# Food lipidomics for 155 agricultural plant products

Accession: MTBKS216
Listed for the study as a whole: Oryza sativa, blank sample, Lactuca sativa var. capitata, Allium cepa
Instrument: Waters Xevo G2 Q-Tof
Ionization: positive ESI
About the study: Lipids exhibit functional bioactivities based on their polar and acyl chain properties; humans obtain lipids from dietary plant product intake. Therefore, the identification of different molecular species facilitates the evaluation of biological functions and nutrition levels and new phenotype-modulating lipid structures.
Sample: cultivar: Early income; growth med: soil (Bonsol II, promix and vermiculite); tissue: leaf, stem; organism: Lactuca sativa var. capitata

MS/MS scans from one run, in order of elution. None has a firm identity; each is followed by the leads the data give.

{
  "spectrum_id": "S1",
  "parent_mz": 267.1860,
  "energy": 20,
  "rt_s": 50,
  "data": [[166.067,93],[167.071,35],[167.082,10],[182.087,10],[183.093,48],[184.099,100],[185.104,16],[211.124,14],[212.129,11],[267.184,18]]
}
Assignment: Neutral losses: C4H8 to 211.124. Likely formula C18H22N2 ([M+H]+, ion C18H23N2+). A better scan would help confirm this. Confidence 0.74.

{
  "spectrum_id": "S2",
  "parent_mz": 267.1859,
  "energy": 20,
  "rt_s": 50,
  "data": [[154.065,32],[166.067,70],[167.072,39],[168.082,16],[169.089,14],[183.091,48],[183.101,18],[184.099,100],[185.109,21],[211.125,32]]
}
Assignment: Neutral losses: C4H8 to 211.125. Likely formula C18H22N2 ([M+H]+, ion C18H23N2+). A better scan would help confirm this. Confidence 0.74.

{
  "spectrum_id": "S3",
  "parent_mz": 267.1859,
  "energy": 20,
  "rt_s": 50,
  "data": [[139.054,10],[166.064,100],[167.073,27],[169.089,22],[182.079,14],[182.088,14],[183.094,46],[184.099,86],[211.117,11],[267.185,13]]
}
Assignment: Fragments: 183.094 C12H11N2+, 166.064 C12H8N+. Likely formula C18H22N2 ([M+H]+, ion C18H23N2+). Confidence 0.72.
